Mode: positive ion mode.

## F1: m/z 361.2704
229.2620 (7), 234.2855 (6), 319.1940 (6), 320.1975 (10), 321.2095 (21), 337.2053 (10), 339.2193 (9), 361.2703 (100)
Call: Composition C21H38NaO3+; not identified further. This ion alone may not settle the call. Retention time: 7.9 min.

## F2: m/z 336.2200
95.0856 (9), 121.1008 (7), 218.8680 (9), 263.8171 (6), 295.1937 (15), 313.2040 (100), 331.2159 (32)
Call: Fragments with one fitting formula: 121.1008 C9H13+, 95.0856 C7H11+. Formula: undetermined. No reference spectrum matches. Retention time: 8.3 min.

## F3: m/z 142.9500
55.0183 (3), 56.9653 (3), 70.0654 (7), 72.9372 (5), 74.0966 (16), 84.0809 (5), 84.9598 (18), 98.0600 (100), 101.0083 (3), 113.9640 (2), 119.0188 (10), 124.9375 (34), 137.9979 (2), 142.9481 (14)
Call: Formula: undetermined. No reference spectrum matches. Retention time: 0.2 min.

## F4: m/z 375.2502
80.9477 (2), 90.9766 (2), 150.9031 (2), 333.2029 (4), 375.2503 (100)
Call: Likely formula C21H36O4 ([M+Na]+, ion C21H36NaO4+). Retention time: 7.6 min.

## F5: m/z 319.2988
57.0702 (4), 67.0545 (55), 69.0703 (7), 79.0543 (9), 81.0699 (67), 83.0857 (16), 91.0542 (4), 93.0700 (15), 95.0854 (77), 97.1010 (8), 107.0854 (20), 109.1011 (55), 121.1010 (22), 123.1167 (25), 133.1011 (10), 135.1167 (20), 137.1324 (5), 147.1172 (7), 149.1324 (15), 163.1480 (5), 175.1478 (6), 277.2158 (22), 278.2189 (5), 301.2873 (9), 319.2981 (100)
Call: Likely formula C22H40O2 ([M+H-H2O]+, ion C22H39O+). (p = 0.83). Retention time: 7.3 min.
Peaks:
- 57.0702 C4H9+
- 67.0545 C5H7+
- 69.0703 C5H9+
- 79.0543 C6H7+
- 81.0699 C6H9+
- 83.0857 C6H11+
- 91.0542 C7H7+
- 93.0700 C7H9+
- 95.0854 C7H11+
- 97.1010 C7H13+
- 107.0854 C8H11+
- 109.1011 C8H13+
- 121.1010 C9H13+
- 123.1167 C9H15+
- 133.1011 C10H13+
- 135.1167 C10H15+
- 137.1324 C10H17+
- 147.1172 C11H15+
- 149.1324 C11H17+
- 163.1480 C12H19+
- 175.1478 C13H19+
- 319.2981 C22H39O+ precursor

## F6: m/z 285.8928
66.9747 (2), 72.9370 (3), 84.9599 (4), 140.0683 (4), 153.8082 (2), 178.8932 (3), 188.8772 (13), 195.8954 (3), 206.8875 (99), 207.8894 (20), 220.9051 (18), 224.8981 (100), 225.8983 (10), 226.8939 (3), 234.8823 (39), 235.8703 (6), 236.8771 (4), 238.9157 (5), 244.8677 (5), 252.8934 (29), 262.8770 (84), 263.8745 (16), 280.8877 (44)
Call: Reads as inorganic or metal-containing ion. (p = 0.80). Retention time: 12.0 min.

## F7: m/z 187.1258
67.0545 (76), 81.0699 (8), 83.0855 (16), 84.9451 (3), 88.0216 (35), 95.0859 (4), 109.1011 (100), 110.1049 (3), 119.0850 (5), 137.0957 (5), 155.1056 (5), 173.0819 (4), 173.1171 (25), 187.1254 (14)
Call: Likely formula C9H18N2S ([M+H]+, ion C9H19N2S+). (p = 0.71). Retention time: 6.7 min.
Peaks:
- 67.0545 C5H7+
- 81.0699 C6H9+
- 83.0855 C6H11+
- 88.0216 C3H6NS+ (C6H13N lost)
- 109.1011 C8H13+ (CH6N2S lost)
- 187.1254 C9H19N2S+ precursor
Chance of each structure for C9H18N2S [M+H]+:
- 3-cyclohexyl-1,1-dimethylthiourea, CN(C)C(=S)NC1CCCCC1 (0.38)
- other (0.62)

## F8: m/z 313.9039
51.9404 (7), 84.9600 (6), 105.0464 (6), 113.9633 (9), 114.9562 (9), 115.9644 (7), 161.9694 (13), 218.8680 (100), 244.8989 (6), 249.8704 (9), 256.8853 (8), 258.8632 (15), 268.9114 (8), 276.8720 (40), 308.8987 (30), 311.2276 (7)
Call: Reads as inorganic or metal-containing ion. (p = 0.80). Retention time: 11.9 min.

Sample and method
Species: Mus musculus
Mass spectrometer: Q Exactive
Preparation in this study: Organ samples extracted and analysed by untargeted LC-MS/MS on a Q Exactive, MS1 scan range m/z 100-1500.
Sex: female
Project: ABX 3D Mouse Plates 22-28
Tags: 3DMouse
